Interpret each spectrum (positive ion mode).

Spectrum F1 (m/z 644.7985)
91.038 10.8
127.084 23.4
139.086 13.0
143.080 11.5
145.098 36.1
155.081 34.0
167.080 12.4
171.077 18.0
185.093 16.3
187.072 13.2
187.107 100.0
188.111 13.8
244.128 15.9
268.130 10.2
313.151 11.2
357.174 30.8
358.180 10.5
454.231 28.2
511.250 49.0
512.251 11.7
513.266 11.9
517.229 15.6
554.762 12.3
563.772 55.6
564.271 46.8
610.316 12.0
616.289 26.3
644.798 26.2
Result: Fragments with one fitting formula: 91.038 C3H7O3+. RT 1.3 min.

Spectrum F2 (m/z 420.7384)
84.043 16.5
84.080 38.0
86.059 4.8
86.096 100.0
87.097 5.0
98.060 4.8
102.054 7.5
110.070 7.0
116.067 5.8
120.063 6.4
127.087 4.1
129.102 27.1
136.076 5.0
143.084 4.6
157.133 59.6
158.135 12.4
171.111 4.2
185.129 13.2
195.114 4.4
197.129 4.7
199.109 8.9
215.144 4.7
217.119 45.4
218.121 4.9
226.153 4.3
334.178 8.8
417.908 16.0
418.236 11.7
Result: Fragments with one fitting formula: 102.054 C4H8NO2+, 86.096 C5H12N+, 84.080 C5H10N+. RT 2.2 min.

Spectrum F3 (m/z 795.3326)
136.061 3.4
196.044 4.6
235.081 5.0 (C9H15O7+)
248.934 3.9
267.112 3.3
341.974 3.1
370.913 3.3
409.163 100.0
410.156 18.9
410.976 5.4
411.175 10.3
425.134 3.1
455.734 3.6
490.851 3.1
503.967 4.1
511.088 4.7 (C25H19O12+)
523.024 3.9
526.837 3.4
548.026 4.6
550.766 3.4
616.991 3.7
633.064 5.4
640.472 5.2
662.789 3.3
709.004 3.3
721.322 3.3
751.074 3.7
771.062 3.3
Result: Ion C44H52NaO12+, likely [2M+Na]+ of C22H26O6; structure open. Another ion of the same compound would help confirm this. Estimated probability 0.79. RT 3.6 min.

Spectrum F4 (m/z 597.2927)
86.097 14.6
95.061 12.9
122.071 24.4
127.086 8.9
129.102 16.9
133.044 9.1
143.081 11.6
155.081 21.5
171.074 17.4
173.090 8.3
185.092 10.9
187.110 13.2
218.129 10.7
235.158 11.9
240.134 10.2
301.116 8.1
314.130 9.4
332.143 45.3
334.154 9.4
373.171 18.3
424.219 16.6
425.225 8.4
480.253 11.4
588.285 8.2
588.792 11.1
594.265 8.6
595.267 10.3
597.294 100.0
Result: Fragments with one fitting formula: 95.061 C5H7N2+, 86.097 C5H12N+. RT 2.1 min.

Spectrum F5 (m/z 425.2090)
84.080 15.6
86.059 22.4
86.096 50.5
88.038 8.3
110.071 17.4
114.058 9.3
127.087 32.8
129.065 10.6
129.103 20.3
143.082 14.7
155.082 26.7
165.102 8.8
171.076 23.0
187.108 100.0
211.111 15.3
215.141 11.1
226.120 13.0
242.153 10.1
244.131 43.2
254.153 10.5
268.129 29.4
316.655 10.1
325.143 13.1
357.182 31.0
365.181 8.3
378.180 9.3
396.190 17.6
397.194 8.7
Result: Fragments with one fitting formula: 88.038 C3H6NO2+, 86.096 C5H12N+, 86.059 C4H8NO+, 84.080 C5H10N+. Tentative formulas, best first: C24H29N2O5+ 0.09. RT 2.1 min.

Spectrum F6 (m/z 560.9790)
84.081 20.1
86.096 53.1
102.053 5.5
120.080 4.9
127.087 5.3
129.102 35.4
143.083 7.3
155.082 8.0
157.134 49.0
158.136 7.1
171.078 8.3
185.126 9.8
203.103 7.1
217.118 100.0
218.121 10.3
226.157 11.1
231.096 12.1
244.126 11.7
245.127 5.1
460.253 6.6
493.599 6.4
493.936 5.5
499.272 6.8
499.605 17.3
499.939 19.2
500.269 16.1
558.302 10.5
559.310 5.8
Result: Fragments with one fitting formula: 157.134 C8H17N2O+, 86.096 C5H12N+, 84.081 C5H10N+. RT 2.2 min.

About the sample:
Species named by the depositors: Homo sapiens
MS platform: maXis
Preparation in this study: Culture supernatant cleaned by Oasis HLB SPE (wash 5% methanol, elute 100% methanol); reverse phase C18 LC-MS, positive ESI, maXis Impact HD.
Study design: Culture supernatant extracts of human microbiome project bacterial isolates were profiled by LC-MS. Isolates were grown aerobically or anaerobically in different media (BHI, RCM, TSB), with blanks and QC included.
Sample: extract: SPE, 100% methanol elution; strain: Enterococcus faecalis R712; medium: brain heart infusion broth; method: C18 reverse phase, positive ESI, maXis Impact HD; material: culture supernatant; setting: aerobic
Project: HMP cultures full set
